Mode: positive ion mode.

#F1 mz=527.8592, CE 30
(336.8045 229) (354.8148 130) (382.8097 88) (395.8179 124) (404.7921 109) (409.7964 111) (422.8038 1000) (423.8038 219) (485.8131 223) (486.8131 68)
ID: Likely inorganic or metal-containing ion. Retention time: 38.5 min.

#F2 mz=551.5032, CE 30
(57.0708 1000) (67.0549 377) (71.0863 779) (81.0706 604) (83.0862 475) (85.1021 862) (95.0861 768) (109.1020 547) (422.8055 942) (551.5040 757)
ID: Best ion formula, uncertain: C35H67O4+. Retention time: 38.5 min.
Assigned peaks: 551.5040 C35H67O4+ (precursor); 109.1020 C8H13+; 95.0861 C7H11+; 85.1021 C6H13+; 83.0862 C6H11+; 81.0706 C6H9+; 71.0863 C5H11+; 67.0549 C5H7+; 57.0708 C4H9+

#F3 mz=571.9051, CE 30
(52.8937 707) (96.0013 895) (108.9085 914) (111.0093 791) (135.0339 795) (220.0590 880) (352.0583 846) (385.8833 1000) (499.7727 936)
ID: Likely inorganic or metal-containing ion. This scan alone may not settle the call. Retention time: 38.6 min.

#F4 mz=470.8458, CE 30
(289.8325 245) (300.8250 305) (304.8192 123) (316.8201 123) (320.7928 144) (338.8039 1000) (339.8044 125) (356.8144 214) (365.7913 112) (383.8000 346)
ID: Likely inorganic or metal-containing ion. Retention time: 38.6 min.

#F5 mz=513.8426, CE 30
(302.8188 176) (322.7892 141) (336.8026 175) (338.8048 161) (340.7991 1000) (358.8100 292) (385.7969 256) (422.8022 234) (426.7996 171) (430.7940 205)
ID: Likely inorganic or metal-containing ion. Retention time: 38.6 min.

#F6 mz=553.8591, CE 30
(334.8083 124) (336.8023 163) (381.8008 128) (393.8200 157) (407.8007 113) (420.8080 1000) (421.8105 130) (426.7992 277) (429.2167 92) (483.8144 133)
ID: Likely inorganic or metal-containing ion. Retention time: 38.6 min.

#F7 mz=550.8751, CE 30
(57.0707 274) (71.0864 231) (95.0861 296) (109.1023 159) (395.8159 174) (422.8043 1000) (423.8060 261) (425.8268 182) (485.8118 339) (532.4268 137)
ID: Unassigned. The spectrum may be mixed. Retention time: 38.6 min.

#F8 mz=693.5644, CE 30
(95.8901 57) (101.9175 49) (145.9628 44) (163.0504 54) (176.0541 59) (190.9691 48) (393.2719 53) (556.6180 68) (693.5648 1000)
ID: Best ion formula, uncertain: C40H78NaO7+. Another ion of the same compound would help confirm this. Retention time: 38.7 min.

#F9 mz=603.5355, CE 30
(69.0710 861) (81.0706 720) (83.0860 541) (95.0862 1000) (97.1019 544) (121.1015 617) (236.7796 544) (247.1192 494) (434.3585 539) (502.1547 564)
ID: Best ion formula, uncertain: C39H71O4+. Retention time: 38.9 min.
Assigned peaks: 121.1015 C9H13+; 97.1019 C7H13+; 95.0862 C7H11+; 83.0860 C6H11+; 81.0706 C6H9+; 69.0710 C5H9+

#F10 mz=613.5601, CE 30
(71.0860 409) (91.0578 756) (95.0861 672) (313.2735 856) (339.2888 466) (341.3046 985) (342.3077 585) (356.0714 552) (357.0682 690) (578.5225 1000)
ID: Composition C37H74NO5+; not identified further. The selected precursor is its M+1 isotope peak. The spectrum may be mixed. Retention time: 39.0 min.

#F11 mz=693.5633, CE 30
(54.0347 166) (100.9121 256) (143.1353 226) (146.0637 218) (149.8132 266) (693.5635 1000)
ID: Composition C40H78NaO7+; not identified further. Another ion of the same compound would help confirm this. Some main peaks are unassigned, so the spectrum may be mixed. Retention time: 39.0 min.

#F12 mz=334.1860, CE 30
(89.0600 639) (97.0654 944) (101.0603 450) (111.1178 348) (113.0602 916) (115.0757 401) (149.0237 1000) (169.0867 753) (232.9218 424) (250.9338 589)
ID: Best ion formula, uncertain: C15H28NO7+. Retention time: 39.1 min.
Assigned peaks: 169.0867 C9H13O3+ (loss of C6H15NO4); 149.0237 C8H5O3+ (loss of C7H23NO4); 115.0757 C6H11O2+; 113.0602 C6H9O2+; 111.1178 C8H15+; 101.0603 C5H9O2+; 97.0654 C6H9O+; 89.0600 C4H9O2+

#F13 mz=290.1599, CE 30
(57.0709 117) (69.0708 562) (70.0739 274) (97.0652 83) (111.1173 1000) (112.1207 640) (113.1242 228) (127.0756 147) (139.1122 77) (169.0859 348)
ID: Best ion formula, uncertain: C13H24NO6+. Retention time: 39.1 min.
Assigned peaks: 169.0859 C9H13O3+ (loss of C4H11NO3); 139.1122 C9H15O+ (loss of C4H9NO5); 127.0756 C7H11O2+ (loss of C6H13NO4); 111.1173 C8H15+ (loss of C5H9NO6); 97.0652 C6H9O+ (loss of C7H15NO5); 69.0708 C5H9+; 57.0709 C4H9+

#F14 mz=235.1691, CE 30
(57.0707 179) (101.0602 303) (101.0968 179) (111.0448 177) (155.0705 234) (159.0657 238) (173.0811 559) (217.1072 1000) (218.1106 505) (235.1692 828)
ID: Best ion formula, uncertain: C15H23O2+. The call may need more than this one scan. Some main peaks are unassigned, so the spectrum may be mixed. Retention time: 39.1 min.

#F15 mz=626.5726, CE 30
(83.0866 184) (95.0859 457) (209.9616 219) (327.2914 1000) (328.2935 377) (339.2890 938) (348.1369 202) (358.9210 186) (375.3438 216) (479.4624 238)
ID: Best ion formula, uncertain: C38H76NO5+. Retention time: 39.1 min.

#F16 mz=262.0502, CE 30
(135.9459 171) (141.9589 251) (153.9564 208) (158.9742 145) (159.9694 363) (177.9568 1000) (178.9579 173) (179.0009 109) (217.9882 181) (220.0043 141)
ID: Probably not a sample metabolite as such: iron adduct ion, FeC9H18O5+. Retention time: 39.2 min.

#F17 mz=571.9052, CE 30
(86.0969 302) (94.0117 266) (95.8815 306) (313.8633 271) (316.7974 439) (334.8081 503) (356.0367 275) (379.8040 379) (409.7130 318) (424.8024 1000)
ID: Likely inorganic or metal-containing ion. Retention time: 39.2 min.

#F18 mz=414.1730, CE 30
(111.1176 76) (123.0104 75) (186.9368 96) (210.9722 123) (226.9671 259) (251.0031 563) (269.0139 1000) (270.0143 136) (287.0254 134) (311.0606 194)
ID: Probably not a sample metabolite as such: iron adduct ion, FeC16H38O6S+. Retention time: 39.4 min.

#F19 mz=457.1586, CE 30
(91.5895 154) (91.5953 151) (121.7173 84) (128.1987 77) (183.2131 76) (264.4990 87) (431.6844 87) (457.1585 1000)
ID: Best ion formula, uncertain: C21H26N2NaO8+. Another ion of the same compound would help confirm this. Retention time: 39.4 min.

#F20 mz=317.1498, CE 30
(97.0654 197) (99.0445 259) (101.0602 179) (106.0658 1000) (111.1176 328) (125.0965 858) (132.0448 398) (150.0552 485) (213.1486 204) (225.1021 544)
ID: Unassigned. Retention time: 39.5 min.

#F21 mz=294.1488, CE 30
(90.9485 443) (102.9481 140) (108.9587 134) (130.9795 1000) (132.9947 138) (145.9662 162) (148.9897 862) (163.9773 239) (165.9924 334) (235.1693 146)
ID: Probably not a sample metabolite as such: iron adduct ion, FeC12H30O4+. Retention time: 39.7 min.

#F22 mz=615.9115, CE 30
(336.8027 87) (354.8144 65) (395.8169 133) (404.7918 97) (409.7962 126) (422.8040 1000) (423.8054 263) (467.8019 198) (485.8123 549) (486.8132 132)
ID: Likely inorganic or metal-containing ion. Retention time: 39.7 min.

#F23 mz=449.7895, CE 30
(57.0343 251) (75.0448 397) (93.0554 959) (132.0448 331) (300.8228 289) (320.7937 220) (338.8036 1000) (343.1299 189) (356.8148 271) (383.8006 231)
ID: Unknown. Retention time: 39.7 min.

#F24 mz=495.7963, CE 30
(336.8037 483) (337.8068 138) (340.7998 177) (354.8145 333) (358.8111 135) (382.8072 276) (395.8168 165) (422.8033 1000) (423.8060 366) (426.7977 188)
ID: Likely inorganic or metal-containing ion. Retention time: 39.7 min.

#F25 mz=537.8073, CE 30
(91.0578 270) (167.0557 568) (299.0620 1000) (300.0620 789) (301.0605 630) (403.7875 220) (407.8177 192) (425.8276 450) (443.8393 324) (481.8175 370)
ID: Likely siloxane background ion. The spectrum may be mixed. Retention time: 39.8 min.

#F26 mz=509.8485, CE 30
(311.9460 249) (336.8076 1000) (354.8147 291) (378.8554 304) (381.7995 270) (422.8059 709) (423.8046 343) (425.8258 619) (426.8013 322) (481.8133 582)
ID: Likely inorganic or metal-containing ion. Retention time: 39.8 min.

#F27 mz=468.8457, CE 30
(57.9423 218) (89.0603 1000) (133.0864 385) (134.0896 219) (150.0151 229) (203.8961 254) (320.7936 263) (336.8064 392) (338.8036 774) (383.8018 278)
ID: Not annotated. Retention time: 39.8 min.

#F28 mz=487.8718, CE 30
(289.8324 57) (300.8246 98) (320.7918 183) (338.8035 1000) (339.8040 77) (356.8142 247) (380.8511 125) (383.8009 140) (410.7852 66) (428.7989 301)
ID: Likely inorganic or metal-containing ion. Retention time: 39.9 min.

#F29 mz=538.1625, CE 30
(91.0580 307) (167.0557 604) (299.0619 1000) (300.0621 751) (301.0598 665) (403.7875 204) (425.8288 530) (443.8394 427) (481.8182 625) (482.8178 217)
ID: No annotation. Retention time: 39.9 min.

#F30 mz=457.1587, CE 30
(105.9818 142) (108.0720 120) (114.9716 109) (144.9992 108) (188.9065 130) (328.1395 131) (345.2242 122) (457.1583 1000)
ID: Best ion formula, uncertain: C21H26N2NaO8+. Another ion of the same compound would help confirm this. Retention time: 39.9 min.

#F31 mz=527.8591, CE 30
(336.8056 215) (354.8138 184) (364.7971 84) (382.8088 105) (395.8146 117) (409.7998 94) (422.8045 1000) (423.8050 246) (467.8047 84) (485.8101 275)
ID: Likely inorganic or metal-containing ion. Retention time: 40.0 min.

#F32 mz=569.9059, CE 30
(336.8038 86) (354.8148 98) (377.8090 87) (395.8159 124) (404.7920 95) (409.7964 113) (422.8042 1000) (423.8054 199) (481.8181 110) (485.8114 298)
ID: Likely inorganic or metal-containing ion. Retention time: 40.0 min.

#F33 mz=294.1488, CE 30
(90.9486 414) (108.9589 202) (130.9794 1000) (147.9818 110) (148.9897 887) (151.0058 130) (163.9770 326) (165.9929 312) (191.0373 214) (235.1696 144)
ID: Probably not a sample metabolite as such: iron adduct ion, FeC12H30O4+. Retention time: 40.0 min.

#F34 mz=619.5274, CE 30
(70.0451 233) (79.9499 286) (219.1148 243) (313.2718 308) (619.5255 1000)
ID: Composition C37H72NaO5+; not identified further. Another ion of the same compound would help confirm this. Retention time: 40.2 min.

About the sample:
Species named by the depositors: Reticulitermes speratus
MS platform: Q Exactive
Run details: isolate: QF_MT552; tissue: Queen food; organism: Reticulitermes speratus
